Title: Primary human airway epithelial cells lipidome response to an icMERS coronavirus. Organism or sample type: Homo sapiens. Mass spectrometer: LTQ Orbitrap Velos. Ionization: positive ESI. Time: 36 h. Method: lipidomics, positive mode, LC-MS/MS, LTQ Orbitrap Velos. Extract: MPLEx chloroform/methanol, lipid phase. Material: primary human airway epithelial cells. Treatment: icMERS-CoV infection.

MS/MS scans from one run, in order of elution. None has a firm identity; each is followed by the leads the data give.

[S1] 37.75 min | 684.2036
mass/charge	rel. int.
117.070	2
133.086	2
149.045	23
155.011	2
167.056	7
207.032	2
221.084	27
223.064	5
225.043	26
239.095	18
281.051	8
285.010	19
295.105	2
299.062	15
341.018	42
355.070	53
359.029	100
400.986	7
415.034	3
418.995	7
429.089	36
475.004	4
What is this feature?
Likely siloxane background ion. Confidence 0.95.

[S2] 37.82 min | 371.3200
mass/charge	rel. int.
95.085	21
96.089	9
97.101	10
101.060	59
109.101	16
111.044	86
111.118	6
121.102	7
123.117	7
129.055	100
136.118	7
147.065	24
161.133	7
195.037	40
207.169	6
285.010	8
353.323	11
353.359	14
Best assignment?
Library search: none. Formula: undetermined. Fragments with one fitting formula: 161.133 C12H17+, 123.117 C9H15+, 121.102 C9H13+, 111.118 C8H15+, 109.101 C8H13+, 97.101 C7H13+, 95.085 C7H11+.

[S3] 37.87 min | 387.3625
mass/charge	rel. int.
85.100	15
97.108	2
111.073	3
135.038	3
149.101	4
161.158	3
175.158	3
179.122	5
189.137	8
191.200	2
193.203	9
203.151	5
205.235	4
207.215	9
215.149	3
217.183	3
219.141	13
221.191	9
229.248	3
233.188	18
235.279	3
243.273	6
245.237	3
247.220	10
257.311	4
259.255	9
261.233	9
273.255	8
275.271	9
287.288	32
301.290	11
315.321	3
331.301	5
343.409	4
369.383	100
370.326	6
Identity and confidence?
Composition C27H47O+; not identified further. This scan alone may not settle the call. Much of the strong signal is not assigned to this ion.

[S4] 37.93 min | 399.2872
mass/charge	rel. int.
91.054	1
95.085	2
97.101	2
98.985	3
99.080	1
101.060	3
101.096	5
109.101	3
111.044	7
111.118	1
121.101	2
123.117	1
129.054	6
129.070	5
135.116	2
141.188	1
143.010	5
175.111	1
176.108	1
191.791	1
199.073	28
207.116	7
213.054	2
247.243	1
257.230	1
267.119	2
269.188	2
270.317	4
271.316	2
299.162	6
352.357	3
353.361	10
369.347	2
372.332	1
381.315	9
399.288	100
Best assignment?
Best ion formula, uncertain: C24H40NaO3+. Confidence 0.51.
Peak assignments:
  91.054 C7H7+
  95.085 C7H11+
  97.101 C7H13+
  99.080 C6H11O+
  101.060 C5H9O2+
  101.096 C6H13O+
  109.101 C8H13+
  111.044 C6H7O2+
  111.118 C8H15+
  121.101 C9H13+
  123.117 C9H15+
  129.054 C6H9O3+
  129.070 C10H9+
  135.116 C10H15+
  143.010 C7H4NaO2+
  175.111 C12H15O+
  199.073 C11H12NaO2+
  247.243 C18H31+
  269.188 C17H26NaO+
  299.162 C17H24NaO3+
  399.288 C24H40NaO3+ (precursor)

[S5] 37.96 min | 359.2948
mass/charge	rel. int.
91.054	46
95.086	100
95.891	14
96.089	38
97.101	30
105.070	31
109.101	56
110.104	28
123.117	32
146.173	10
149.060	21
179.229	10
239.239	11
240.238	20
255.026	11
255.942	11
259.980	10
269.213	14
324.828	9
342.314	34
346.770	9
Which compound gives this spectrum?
Best ion formula, uncertain: C24H39O2+. Confidence 0.88.
Ranked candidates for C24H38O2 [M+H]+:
  3,5-dimethyl-5-(12-phenyldodecyl)oxolan-2-one, CC1CC(C)(CCCCCCCCCCCCc2ccccc2)OC1=O 13%
  8,14-dimethyldocosa-4,6,10,12,16-pentaenoic acid, CCCCCC=CCC(C)C=CC=CCC(C)C=CC=CCCC(=O)O 3%
  not listed 84%
Peak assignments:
  91.054 C7H7+
  95.086 C7H11+
  97.101 C7H13+
  105.070 C8H9+
  109.101 C8H13+
  123.117 C9H15+
  149.060 C9H9O2+

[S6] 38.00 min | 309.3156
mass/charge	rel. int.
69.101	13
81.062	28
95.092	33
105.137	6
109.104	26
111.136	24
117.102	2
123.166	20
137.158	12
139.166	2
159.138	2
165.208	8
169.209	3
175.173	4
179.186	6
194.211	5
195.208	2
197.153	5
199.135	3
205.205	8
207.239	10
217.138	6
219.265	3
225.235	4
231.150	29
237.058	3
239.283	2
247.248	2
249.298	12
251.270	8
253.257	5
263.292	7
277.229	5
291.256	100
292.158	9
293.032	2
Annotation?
Composition C21H41O+; not identified further. This scan alone may not settle the call. Much of the strong signal is not assigned to this ion.

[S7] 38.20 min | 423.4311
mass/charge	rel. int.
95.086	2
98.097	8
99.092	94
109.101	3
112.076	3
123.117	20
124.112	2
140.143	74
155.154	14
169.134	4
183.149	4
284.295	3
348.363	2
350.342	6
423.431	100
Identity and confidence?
[M+H]+ of C27H54N2O; a weak lead is N-(2,2,6,6-tetramethylpiperidin-4-yl)octadecanamide, CCCCCCCCCCCCCCCCCC(=O)NC1CC(C)(C)NC(C)(C)C1 or something close to it. Confidence 0.65.
Ranked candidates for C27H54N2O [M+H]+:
  N-(2,2,6,6-tetramethylpiperidin-4-yl)octadecanamide, CCCCCCCCCCCCCCCCCC(=O)NC1CC(C)(C)NC(C)(C)C1 65%
  not listed 35%
Peak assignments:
  98.097 C6H12N+
  99.092 C5H11N2+
  123.117 C9H15+
  140.143 C9H18N+
  155.154 C9H19N2+
  169.134 C9H17N2O+
  350.342 C23H44NO+ (loss of C4H11N)
  423.431 C27H55N2O+ (precursor)

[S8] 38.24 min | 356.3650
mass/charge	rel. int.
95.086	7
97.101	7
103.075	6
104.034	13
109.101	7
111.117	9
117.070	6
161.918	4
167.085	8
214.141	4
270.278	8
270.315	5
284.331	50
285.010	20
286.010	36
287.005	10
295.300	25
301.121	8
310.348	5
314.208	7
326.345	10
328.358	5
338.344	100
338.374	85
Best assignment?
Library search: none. Formula: undetermined. Fragments with one fitting formula: 117.070 C9H9+, 111.117 C8H15+, 109.101 C8H13+, 104.034 C3H6NO3+, 97.101 C7H13+, 95.086 C7H11+.

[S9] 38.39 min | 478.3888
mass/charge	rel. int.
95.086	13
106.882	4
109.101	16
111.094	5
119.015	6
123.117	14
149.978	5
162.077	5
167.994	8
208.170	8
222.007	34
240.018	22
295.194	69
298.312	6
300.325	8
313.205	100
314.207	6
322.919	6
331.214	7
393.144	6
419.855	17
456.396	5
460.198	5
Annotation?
Best ion formula, uncertain: C29H52NO4+.

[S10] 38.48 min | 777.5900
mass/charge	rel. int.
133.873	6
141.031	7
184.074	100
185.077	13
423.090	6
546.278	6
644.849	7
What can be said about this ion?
Likely the lipid SM 40:6;O2 (C45H81N2O6P, [M+H]+). Confidence 0.82.
Peak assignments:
  141.031 C3H10O4P+
  184.074 C5H15NO4P+

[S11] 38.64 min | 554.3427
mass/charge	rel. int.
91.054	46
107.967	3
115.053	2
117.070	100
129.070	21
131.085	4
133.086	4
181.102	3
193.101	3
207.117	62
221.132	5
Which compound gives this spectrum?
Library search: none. Candidate ion formulas, none certain: C26H53NO9P+ (score 0.16, explains 90%). Fragments with one fitting formula: 129.070 C10H9+, 117.070 C9H9+, 91.054 C7H7+.

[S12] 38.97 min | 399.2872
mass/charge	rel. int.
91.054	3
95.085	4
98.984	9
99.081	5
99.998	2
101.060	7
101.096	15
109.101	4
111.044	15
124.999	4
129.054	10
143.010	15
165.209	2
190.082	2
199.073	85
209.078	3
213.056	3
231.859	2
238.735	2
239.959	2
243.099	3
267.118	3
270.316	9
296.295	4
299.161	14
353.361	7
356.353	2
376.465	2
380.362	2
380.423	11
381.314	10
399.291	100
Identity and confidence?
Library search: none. Candidate ion formulas, none certain: C24H40NaO3+ (score 0.20, explains 74%). Fragments with one fitting formula: 109.101 C8H13+, 101.060 C5H9O2+, 99.081 C6H11O+.

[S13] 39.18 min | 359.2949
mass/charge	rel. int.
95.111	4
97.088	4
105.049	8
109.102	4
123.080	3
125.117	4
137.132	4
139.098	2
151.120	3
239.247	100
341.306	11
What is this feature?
Composition C24H39O2+; not identified further. This scan alone may not settle the call. Much of the strong signal is not assigned to this ion.

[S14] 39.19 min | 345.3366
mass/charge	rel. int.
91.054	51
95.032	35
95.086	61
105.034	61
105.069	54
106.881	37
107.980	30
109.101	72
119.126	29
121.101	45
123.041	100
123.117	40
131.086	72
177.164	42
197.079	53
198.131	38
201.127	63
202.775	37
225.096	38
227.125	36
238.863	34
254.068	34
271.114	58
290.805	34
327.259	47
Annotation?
Best ion formula, uncertain: C21H45O3+. This scan alone may not settle the call.

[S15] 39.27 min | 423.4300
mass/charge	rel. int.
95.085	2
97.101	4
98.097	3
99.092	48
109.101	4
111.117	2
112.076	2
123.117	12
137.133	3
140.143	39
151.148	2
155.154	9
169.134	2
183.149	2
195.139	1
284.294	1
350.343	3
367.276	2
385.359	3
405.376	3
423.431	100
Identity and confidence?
[M+H]+ of C27H54N2O; a weak lead is N-(2,2,6,6-tetramethylpiperidin-4-yl)octadecanamide, CCCCCCCCCCCCCCCCCC(=O)NC1CC(C)(C)NC(C)(C)C1 or something close to it. Confidence 0.65.
Ranked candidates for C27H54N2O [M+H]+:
  N-(2,2,6,6-tetramethylpiperidin-4-yl)octadecanamide, CCCCCCCCCCCCCCCCCC(=O)NC1CC(C)(C)NC(C)(C)C1 65%
  not listed 35%
Peak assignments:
  95.085 C7H11+
  97.101 C7H13+
  98.097 C6H12N+
  99.092 C5H11N2+
  109.101 C8H13+
  111.117 C8H15+
  123.117 C9H15+
  137.133 C10H17+
  140.143 C9H18N+
  155.154 C9H19N2+
  183.149 C10H19N2O+
  350.343 C23H44NO+ (loss of C4H11N)
  423.431 C27H55N2O+ (precursor)
